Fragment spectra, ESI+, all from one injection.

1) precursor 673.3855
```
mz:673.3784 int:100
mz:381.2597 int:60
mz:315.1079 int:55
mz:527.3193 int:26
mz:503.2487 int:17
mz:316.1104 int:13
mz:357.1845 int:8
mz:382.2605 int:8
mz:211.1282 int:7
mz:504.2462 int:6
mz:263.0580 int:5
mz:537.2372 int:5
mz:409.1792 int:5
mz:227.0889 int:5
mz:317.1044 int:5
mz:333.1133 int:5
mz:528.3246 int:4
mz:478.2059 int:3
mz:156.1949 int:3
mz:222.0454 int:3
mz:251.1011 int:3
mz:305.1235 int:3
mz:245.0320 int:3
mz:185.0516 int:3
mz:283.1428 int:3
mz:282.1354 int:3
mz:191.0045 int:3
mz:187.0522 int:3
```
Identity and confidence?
Tentatively Rha-Rha-C10-C10, CCCCCCCC(CC(=O)O)OC(=O)CC(CCCCCCC)OC1OC(C)C(O)C(O)C1OC1OC(C)C(O)C(O)C1O or a related isomer (C32H58O13, [M+Na]+). Likely class: Fatty Acyls. (p = 0.63). Retention time: 4.9 min.
Annotated peaks: m/z 673.3784 C32H58NaO13+ precursor; m/z 527.3193 C26H48NaO9+; m/z 409.1792 C19H30NaO8+; m/z 245.0320 C9H9O8+; m/z 211.1282 C10H20NaO3+; m/z 191.0045 C2H7O10+
Candidates for C32H58O13 [M+Na]+, with the chance of each: 63% Rha-Rha-C10-C10, CCCCCCCC(CC(=O)O)OC(=O)CC(CCCCCCC)OC1OC(C)C(O)C(O)C1OC1OC(C)C(O)C(O)C1O; 6% CCCCCCCC(CC(=O)O)OC(=O)CC(CCCCCCC)OC1OC(C)C(O)C(OC2OC(C)C(O)C(O)C2O)C1O; 5% CCCCCCCC(CC(=O)O)OC(=O)CC(CCCCCCC)OC1(OC2OC(C)C(O)C(O)C2O)COC(C)C(O)C1O; 4% CCCCCC(C)C(CC(=O)O)OC(=O)CC(OC1OC(C)C(O)C(O)C1OC1OC(C)C(O)C(O)C1O)C(C)CCCCC; 22% other

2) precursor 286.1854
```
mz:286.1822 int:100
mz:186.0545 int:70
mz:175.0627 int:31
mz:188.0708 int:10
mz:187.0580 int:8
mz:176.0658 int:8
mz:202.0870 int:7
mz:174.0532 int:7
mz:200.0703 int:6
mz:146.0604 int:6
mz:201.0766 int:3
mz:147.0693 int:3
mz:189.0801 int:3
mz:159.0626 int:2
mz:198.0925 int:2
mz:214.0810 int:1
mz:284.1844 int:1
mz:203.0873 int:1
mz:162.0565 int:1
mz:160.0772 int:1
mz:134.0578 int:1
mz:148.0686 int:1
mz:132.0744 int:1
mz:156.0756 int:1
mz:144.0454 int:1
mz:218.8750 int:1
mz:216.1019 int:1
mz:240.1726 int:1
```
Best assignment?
Reads as calcium adduct ion (CaC15H29NNa+). (p = 0.79). Retention time: 4.9 min.

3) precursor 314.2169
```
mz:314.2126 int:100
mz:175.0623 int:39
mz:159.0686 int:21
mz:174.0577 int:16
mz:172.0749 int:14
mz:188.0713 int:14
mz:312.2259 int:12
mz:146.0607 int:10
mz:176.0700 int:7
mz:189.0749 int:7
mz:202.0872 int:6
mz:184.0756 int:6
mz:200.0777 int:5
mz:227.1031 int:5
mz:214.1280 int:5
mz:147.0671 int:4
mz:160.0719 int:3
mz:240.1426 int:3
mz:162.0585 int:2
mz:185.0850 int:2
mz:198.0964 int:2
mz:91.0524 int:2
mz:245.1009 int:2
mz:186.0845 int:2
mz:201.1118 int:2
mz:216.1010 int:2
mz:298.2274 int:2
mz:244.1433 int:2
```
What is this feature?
Ion formula probably C20H28NO2+. (p = 0.74). Retention time: 5.1 min.
Annotated peaks: m/z 314.2126 C20H28NO2+ precursor; m/z 216.1010 C13H14NO2+ loss of C7H14; m/z 202.0872 C12H12NO2+; m/z 188.0713 C11H10NO2+; m/z 184.0756 C12H10NO+; m/z 176.0700 C10H10NO2+; m/z 172.0749 C11H10NO+; m/z 146.0607 C9H8NO+; m/z 91.0524 C7H7+
Candidates for C20H27NO2 [M+H]+, with the chance of each: 7% 1-hydroxy-2-[(Z)-undec-4-enyl]quinolin-4-one, CCCCCCC=CCCCc1cc(=O)c2ccccc2n1O; 5% 1-methoxy-3-methyl-2-[(E)-non-2-enyl]quinolin-4-one, CCCCCCC=CCc1c(C)c(=O)c2ccccc2n1OC; 88% other

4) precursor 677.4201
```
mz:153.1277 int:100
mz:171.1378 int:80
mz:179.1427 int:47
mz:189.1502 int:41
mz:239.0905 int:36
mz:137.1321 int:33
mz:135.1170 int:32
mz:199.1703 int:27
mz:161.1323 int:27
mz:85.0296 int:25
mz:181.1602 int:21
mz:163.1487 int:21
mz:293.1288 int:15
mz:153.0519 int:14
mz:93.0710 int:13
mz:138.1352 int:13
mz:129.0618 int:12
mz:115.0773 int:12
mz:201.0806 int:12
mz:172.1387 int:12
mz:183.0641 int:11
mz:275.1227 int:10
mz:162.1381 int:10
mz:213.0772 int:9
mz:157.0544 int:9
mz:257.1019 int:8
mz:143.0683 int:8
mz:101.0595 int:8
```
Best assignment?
Ion formula probably C34H61O13+. This scan alone may not settle the call. (p = 0.70). Retention time: 5.2 min.
Annotated peaks: m/z 257.1019 C12H17O6+; m/z 239.0905 C12H15O5+; m/z 213.0772 C10H13O5+; m/z 199.1703 C12H23O2+; m/z 189.1502 C10H21O3+; m/z 183.0641 C9H11O4+; m/z 181.1602 C12H21O+; m/z 179.1427 C12H19O+; m/z 171.1378 C10H19O2+; m/z 163.1487 C12H19+; m/z 161.1323 C12H17+; m/z 153.1277 C10H17O+; m/z 137.1321 C10H17+; m/z 135.1170 C10H15+; m/z 101.0595 C5H9O2+; m/z 93.0710 C7H9+; m/z 85.0296 C4H5O2+
Candidates for C34H60O13 [M+H]+, with the chance of each: 18% CCCCCC=CCCC(CC(=O)OC(CCCCCCC)CC(=O)O)OC1OC(C)C(O)C(O)C1OC1OC(C)C(O)C(O)C1O; 11% CCCCCCC=CCC(CC(=O)O)OC(=O)CC(CCCCCCC)OC1OC(C)C(O)C(O)C1OC1OC(C)C(O)C(O)C1O; 71% other

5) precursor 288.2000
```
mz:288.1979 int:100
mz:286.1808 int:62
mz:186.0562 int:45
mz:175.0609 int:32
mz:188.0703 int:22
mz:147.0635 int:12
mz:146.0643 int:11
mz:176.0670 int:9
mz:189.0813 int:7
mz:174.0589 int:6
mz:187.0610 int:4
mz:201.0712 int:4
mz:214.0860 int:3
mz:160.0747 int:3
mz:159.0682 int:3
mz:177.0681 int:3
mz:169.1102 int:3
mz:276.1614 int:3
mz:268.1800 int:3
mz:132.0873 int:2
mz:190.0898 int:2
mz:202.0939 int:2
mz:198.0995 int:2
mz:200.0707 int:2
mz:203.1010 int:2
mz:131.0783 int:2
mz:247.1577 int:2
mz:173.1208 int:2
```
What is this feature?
Composition C18H26NO2+; not identified further. Retention time: 5.2 min.

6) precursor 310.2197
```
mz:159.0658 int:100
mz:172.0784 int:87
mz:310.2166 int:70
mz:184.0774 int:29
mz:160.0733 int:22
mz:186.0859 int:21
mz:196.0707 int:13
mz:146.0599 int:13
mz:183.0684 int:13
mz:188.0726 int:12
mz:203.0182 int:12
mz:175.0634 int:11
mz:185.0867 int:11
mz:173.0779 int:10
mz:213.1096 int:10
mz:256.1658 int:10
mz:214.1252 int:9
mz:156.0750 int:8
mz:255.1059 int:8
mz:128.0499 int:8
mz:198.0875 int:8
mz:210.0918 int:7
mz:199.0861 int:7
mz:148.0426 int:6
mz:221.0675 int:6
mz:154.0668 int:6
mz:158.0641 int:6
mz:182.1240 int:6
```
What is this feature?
Ion formula probably C21H28NO+. This scan alone may not settle the call. Much of the strong signal is not assigned to this ion. Retention time: 5.0 min.

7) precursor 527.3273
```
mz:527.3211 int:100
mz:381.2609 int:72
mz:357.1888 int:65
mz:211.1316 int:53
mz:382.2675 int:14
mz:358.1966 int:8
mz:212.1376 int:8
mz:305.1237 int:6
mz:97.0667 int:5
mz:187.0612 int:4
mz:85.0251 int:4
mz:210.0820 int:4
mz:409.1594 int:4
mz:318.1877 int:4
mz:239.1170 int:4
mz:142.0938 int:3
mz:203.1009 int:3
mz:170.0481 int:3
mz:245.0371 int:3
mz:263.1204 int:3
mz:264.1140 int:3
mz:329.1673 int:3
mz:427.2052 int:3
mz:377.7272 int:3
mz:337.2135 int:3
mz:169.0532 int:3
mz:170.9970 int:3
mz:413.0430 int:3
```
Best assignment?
[M+Na]+ of C26H48O9; probably Rha-C10-C10, CCCCCCCC(CC(=O)O)OC(=O)CC(CCCCCCC)OC1OC(C)C(O)C(O)C1O or a near isomer. Likely class: Fatty Acyls. (p = 0.77). Retention time: 5.2 min.
Annotated peaks: m/z 527.3211 C26H48NaO9+ precursor; m/z 381.2609 C20H38NaO5+; m/z 187.0612 C8H11O5+; m/z 85.0251 C2H6NaO2+
Candidates for C26H48O9 [M+Na]+, with the chance of each: 77% Rha-C10-C10, CCCCCCCC(CC(=O)O)OC(=O)CC(CCCCCCC)OC1OC(C)C(O)C(O)C1O; 23% other

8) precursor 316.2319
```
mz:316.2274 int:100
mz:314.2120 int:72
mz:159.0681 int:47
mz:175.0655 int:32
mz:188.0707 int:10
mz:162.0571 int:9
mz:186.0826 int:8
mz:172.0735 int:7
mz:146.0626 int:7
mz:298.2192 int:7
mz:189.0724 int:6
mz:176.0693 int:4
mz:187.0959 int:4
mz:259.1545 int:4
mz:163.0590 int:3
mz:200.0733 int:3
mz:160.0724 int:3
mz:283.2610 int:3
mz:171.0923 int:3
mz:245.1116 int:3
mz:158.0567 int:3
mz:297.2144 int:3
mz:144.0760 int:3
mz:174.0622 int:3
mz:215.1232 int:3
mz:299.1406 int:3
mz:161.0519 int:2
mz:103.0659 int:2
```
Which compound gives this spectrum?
Ion formula probably C20H30NO2+. Retention time: 5.1 min.

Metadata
Organism: Pseudomonas aeruginosa
MS platform: microTOF LC
Strain: PA14
Genotype: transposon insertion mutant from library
Extract: ethyl acetate/methanol
Study: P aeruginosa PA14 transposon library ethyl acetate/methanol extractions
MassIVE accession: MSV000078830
